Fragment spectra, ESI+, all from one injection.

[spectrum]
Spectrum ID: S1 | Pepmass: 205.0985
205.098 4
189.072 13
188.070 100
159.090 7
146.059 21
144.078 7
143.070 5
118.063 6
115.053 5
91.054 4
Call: [M+H]+ of C11H12N2O2, probably Tryptophan, NC(Cc1c[nH]c2ccccc12)C(=O)O. Estimated probability 0.82. RT = 0.8 min.
Candidates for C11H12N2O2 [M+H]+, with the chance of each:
  Tryptophan, NC(Cc1c[nH]c2ccccc12)C(=O)O (82%)
  not listed (18%)
Peak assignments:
  115.053 C9H7+ loss of C2H6N2O2
  118.063 C8H8N+ (piece *c1c[nH]c2ccccc12)
  144.078 C10H10N+ loss of CH3NO2
  146.059 C9H8NO+ loss of C2H5NO
  159.090 C10H11N2+ tryptophan immonium
  188.070 C11H10NO2+ loss of NH3
  205.098 precursor

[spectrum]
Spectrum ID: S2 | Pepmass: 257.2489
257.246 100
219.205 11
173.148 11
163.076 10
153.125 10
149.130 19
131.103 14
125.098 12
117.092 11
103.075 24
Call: Ion formula probably C16H33O2+. RT = 1.0 min

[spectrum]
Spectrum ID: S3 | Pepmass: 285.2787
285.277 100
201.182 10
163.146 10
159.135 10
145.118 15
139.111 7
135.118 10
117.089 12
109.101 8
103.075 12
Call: Ion formula probably C18H37O2+. Likely class: Fatty Acyls. Estimated probability 0.84. RT = 1.1 min.
Peak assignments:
  103.075 C5H11O2+ loss of C13H26
  109.101 C8H13+ loss of C10H24O2
  117.089 C6H13O2+ loss of C12H24
  135.118 C10H15+ loss of C8H22O2
  139.111 C9H15O+ loss of C9H22O
  159.135 C9H19O2+ loss of C9H18
  201.182 C12H25O2+ loss of C6H12
  285.277 precursor

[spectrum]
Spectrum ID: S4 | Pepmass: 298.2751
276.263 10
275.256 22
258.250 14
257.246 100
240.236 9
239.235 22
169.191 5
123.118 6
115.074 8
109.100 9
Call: Ion formula probably C18H36NO2+. A better scan would help confirm this. Estimated probability 0.75. RT = 1.1 min.
Peak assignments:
  109.100 C8H13+ loss of C10H23NO2
  115.074 C6H11O2+ loss of C12H25N
  239.235 C16H31O+ loss of C2H5NO
  257.246 C16H33O2+ loss of C2H3N

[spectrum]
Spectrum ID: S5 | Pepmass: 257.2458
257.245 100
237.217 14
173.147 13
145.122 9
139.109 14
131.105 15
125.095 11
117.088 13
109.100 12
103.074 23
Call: Ion formula probably C16H33O2+. RT = 1.2 min

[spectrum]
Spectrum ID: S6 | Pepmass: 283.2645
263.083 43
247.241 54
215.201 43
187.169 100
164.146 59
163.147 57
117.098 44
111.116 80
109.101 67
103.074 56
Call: Ion formula probably C18H35O2+. Much of the strong signal is not assigned to this ion. RT = 1.4 min

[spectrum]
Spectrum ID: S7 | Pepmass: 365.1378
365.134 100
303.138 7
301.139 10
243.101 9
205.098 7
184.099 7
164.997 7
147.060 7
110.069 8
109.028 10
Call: Ion formula probably C20H22NaO5+. This ion alone may not settle the call. RT = 1.4 min

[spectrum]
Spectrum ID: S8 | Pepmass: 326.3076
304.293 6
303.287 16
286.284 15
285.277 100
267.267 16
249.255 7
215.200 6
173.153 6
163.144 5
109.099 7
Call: Ion formula probably C20H40NO2+. Estimated probability 0.69. RT = 1.4 min.
Peak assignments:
  109.099 C8H13+
  173.153 C10H21O2+ loss of C10H19N
  215.200 C13H27O2+ loss of C7H13N
  249.255 C18H33+ loss of C2H7NO2
  267.267 C18H35O+ loss of C2H5NO
  285.277 C18H37O2+ loss of C2H3N

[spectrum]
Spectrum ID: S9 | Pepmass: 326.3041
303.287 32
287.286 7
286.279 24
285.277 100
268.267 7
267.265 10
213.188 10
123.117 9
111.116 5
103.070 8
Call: Ion formula probably C20H40NO2+. A better scan would help confirm this. Estimated probability 0.76. RT = 1.8 min.
Peak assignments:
  111.116 C8H15+
  123.117 C9H15+
  267.265 C18H35O+ loss of C2H5NO
  285.277 C18H37O2+ loss of C2H3N

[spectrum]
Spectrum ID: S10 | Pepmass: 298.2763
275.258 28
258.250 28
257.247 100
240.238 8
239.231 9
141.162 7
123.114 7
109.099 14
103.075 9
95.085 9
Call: Ion formula probably C18H36NO2+. A better scan would help confirm this. Estimated probability 0.67. RT = 1.9 min.
Peak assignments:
  95.085 C7H11+
  103.075 C5H11O2+ loss of C13H25N
  109.099 C8H13+ loss of C10H23NO2
  141.162 C10H21+ loss of C8H15NO2
  257.247 C16H33O2+ loss of C2H3N

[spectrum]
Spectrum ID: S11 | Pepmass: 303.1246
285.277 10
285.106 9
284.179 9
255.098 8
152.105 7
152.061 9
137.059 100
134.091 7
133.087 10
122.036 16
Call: C17H19O5+; most likely C17H18O5 as [M+H]+. No structure assigned. A better scan would help confirm this. Estimated probability 0.78. RT = 2.2 min.
Peak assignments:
  137.059 C8H9O2+ loss of C9H10O3
  255.098 C16H15O3+ loss of CH4O2

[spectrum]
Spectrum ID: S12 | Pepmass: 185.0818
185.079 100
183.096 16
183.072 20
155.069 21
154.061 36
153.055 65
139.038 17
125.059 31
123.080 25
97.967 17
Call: Ion formula probably C9H13O4+. Estimated probability 0.87. RT = 2.2 min.
Candidates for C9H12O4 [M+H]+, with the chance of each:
  3,4,5-Trimethoxyphenol, COc1cc(O)cc(OC)c1OC (16%)
  not listed (84%)
Peak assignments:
  123.080 C8H11O+ loss of CH2O3
  125.059 C7H9O2+ loss of C2H4O2
  139.038 C7H7O3+ loss of C2H6O
  153.055 C8H9O3+ loss of CH4O
  155.069 C8H11O3+ loss of CH2O

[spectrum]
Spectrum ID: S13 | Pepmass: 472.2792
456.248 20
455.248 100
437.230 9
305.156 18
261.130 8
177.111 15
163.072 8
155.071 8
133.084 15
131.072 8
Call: Ion formula probably C20H42NO11+. A better scan would help confirm this. Estimated probability 0.60. RT = 2.5 min.
Peak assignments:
  133.084 C6H13O3+
  155.071 C8H11O3+
  177.111 C8H17O4+
  455.248 C20H39O11+ loss of NH3

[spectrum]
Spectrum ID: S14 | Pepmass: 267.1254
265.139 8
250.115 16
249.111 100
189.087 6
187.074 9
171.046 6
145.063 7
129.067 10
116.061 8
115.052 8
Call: Ion formula probably C14H19O5+. Estimated probability 0.60. RT = 2.7 min.
Peak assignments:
  115.052 C9H7+ loss of C5H12O5
  129.067 C10H9+ loss of C4H10O5
  145.063 C10H9O+ loss of C4H10O4
  187.074 C12H11O2+ loss of C2H8O3
  249.111 C14H17O4+ loss of H2O

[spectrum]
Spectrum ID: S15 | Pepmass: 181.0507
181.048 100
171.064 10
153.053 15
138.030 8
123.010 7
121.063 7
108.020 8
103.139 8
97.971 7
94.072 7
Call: Ion formula probably C9H9O4+. A better scan would help confirm this. RT = 2.8 min

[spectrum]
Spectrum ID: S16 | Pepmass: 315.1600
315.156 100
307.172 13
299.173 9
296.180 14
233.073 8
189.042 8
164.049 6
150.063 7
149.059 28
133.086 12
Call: Ion formula probably C19H23O4+. A better scan would help confirm this. RT = 3.0 min

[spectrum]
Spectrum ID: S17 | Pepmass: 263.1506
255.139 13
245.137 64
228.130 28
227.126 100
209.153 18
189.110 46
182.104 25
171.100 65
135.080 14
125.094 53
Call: Tentatively the lipid MG 9:1;O2 (C12H22O6, [M+H]+). Estimated probability 0.56. RT = 3.0 min.
Peak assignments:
  125.094 C8H13O+ loss of C4H10O5
  135.080 C9H11O+ loss of C3H12O5
  171.100 C9H15O3+ loss of C3H8O3
  189.110 C9H17O4+ loss of C3H6O2
  227.126 C12H19O4+ loss of 2 H2O
  245.137 C12H21O5+ loss of H2O

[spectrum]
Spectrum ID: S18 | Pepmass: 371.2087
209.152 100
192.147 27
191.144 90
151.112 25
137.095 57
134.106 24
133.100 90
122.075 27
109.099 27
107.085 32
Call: Ion formula probably C19H31O7+. Estimated probability 0.82. RT = 3.0 min.
Peak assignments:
  107.085 C8H11+
  109.099 C8H13+
  133.100 C10H13+
  137.095 C9H13O+
  151.112 C10H15O+
  191.144 C13H19O+ loss of C6H12O6
  209.152 C13H21O2+ loss of C6H10O5

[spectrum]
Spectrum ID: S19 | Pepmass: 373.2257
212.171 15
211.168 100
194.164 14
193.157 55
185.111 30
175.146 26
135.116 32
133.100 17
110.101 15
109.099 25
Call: C19H33O7+; most likely C19H32O7 as [M+H]+. No structure assigned. Estimated probability 0.75. RT = 3.1 min.
Peak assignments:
  109.099 C8H13+
  133.100 C10H13+
  135.116 C10H15+
  175.146 C13H19+ loss of C6H14O7
  193.157 C13H21O+ loss of C6H12O6
  211.168 C13H23O2+ loss of C6H10O5

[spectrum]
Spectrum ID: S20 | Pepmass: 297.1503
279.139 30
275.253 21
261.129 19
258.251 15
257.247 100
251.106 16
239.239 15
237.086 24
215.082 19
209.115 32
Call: Ion formula probably C19H21O3+. A better scan would help confirm this. Much of the strong signal is not assigned to this ion. RT = 3.8 min

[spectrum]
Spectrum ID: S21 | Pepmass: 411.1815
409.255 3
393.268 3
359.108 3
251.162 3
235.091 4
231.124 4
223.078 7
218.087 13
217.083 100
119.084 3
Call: Ion formula probably C22H28NaO6+. Estimated probability 0.69. RT = 3.9 min.
Peak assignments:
  235.091 C11H16NaO4+ loss of C11H12O2

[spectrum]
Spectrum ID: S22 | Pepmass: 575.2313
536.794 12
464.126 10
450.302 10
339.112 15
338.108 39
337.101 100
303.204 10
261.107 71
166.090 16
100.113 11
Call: Ion formula probably C31H35N4O5S+. Estimated probability 0.58. RT = 4.0 min.
Candidates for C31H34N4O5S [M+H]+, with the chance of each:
  CCCCN(C)S(=O)(=O)c1ccc2[nH]c(O)c(C(=Nc3ccc(C(=O)N4CCOCC4)cc3)c3ccccc3)c2c1 (14%)
  not listed (86%)
Peak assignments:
  100.113 C6H14N+
  166.090 C6H16NO2S+
  261.107 C14H17N2OS+
  338.108 C18H16N3O4+

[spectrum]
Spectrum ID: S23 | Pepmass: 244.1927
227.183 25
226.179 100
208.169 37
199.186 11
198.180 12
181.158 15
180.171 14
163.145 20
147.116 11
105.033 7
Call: Ion formula probably C13H26NO3+. Estimated probability 0.88. RT = 4.0 min.
Peak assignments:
  105.033 C7H5O+ loss of C6H21NO2
  147.116 C11H15+ loss of C2H11NO3
  181.158 C12H21O+ loss of CH5NO2
  208.169 C13H22NO+ loss of 2 H2O
  226.179 C13H24NO2+ loss of H2O

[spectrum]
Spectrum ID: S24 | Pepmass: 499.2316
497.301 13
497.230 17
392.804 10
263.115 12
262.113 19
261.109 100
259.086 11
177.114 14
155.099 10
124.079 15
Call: Ion formula probably C26H36NaO8+. A better scan would help confirm this. RT = 4.0 min

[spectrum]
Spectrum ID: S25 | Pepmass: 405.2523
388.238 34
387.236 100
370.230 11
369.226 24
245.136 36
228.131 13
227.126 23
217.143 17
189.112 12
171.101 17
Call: Ion formula probably C20H37O8+. RT = 4.2 min.
Peak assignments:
  171.101 C9H15O3+
  189.112 C9H17O4+
  217.143 C11H21O4+ loss of C9H16O4
  227.126 C12H19O4+ loss of C8H18O4
  245.136 C12H21O5+ loss of C8H16O3
  369.226 C20H33O6+ loss of 2 H2O
  387.236 C20H35O7+ loss of H2O

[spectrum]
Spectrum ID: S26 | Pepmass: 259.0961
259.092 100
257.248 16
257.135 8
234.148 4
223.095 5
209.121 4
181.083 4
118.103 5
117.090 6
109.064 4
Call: Ion formula probably C13H16NaO4+. This ion alone may not settle the call. RT = 4.2 min

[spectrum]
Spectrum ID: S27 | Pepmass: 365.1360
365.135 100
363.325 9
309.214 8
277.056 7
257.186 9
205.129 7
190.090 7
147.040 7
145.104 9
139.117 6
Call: Composition C20H22NaO5+; not identified further. This ion alone may not settle the call. RT = 4.3 min

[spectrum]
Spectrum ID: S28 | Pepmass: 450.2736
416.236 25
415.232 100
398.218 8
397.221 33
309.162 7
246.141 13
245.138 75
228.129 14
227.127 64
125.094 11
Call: Ion formula probably C21H40NO9+. RT = 4.3 min.
Peak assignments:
  125.094 C8H13O+
  227.127 C12H19O4+
  245.138 C12H21O5+
  397.221 C21H33O7+ loss of 2 H2O + NH3
  398.218 C20H32NO7+ loss of CH8O2
  415.232 C21H35O8+ loss of H2O + NH3

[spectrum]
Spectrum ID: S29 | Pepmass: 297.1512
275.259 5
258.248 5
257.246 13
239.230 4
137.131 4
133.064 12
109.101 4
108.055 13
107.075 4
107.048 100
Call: C19H21O3+; most likely C19H20O3 as [M+H]+. No structure assigned. Estimated probability 0.76. RT = 4.4 min.
Candidates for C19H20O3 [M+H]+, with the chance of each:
  Platyphyllenone, O=C(C=CCCc1ccc(O)cc1)CCc1ccc(O)cc1 (20%)
  not listed (80%)
Peak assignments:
  107.048 C7H7O+ loss of C12H14O2
  109.101 C8H13+ loss of C11H8O3
  133.064 C9H9O+ loss of C10H12O2

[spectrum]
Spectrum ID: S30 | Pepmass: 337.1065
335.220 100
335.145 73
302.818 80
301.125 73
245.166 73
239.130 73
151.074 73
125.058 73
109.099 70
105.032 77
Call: Ion formula probably C18H18NaO5+. This ion alone may not settle the call. RT = 4.4 min

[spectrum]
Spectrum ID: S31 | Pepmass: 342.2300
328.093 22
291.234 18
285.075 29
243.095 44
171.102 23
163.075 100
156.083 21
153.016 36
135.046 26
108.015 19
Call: Ion formula probably C18H32NO5+. A better scan would help confirm this. Much of the strong signal is not assigned to this ion. RT = 4.4 min

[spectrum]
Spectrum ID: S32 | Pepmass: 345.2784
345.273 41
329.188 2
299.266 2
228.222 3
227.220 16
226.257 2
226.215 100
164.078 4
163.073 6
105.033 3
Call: Tentatively CCCCCCCCCCCC(=O)NCCN(CCO)CC(=O)O or a related isomer (C18H36N2O4, [M+H]+). Estimated probability 0.68. RT = 4.5 min.
Candidates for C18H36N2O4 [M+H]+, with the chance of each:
  CCCCCCCCCCCC(=O)NCCN(CCO)CC(=O)O (68%)
  not listed (32%)
Peak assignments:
  163.073 C10H11O2+ loss of C8H26N2O2
  226.215 C14H28NO+ loss of C4H9NO3
  345.273 precursor

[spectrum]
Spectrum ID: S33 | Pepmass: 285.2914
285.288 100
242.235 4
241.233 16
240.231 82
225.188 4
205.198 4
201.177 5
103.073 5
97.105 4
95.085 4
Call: Ion formula probably C17H37N2O+. A better scan would help confirm this. Estimated probability 0.68. RT = 4.6 min.
Candidates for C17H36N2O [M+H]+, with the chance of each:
  N-[2-(dimethylamino)ethyl]tridecanamide, CCCCCCCCCCCCC(=O)NCCN(C)C (9%)
  N-[3-(Dimethylamino)propyl]dodecanamide, CCCCCCCCCCCC(=O)NCCCN(C)C (8%)
  N-[3-(ethylamino)propyl]dodecanamide, CCCCCCCCCCCC(=O)NCCCNCC (4%)
  not listed (79%)
Peak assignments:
  95.085 C7H11+ loss of C10H26N2O
  240.231 C15H30NO+ loss of C2H7N
  285.288 precursor

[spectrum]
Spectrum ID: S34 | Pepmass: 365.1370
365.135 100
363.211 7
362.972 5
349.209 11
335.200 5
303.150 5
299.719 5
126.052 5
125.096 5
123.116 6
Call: Ion formula probably C20H22NaO5+. This ion alone may not settle the call. RT = 4.6 min

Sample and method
Sample origin: Homo sapiens
Acquired on: maXis
Preparation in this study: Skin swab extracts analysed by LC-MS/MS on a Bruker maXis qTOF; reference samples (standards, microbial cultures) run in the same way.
Material: skin swab
Project: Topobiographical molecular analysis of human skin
